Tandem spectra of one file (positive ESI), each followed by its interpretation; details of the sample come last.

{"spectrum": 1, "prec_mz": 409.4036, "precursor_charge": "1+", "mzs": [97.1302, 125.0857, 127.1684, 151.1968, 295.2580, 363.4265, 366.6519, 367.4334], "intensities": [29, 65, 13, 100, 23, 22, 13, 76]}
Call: The ion is C27H53O2+. A better scan would help confirm this. Much of the strong signal is not assigned to this ion. Retention time: 2224 s.

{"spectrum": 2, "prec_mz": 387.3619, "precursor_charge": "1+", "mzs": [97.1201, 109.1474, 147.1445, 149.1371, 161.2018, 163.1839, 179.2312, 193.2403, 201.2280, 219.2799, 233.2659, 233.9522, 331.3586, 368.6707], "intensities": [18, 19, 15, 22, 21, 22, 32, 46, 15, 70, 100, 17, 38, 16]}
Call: The ion is C27H47O+. A better scan would help confirm this. Much of the strong signal is not assigned to this ion. Retention time: 2213 s.

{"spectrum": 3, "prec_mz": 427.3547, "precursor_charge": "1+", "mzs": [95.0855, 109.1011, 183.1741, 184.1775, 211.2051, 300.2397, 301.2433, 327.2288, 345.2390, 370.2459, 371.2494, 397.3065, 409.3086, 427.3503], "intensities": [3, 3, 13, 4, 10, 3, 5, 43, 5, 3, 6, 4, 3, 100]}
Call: Small ions: 109.1011 C8H13+, 95.0855 C7H11+. Retention time: 2225 s.

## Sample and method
Sample origin: Homo sapiens
MS platform: LTQ Orbitrap Velos
Preparation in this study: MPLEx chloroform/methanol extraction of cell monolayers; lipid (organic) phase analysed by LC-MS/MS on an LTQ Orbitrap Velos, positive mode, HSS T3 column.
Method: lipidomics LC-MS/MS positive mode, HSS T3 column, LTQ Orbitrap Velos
Material: primary human airway epithelial cells
Treatment: icMERS-CoV infection
Time: 48 h
Study: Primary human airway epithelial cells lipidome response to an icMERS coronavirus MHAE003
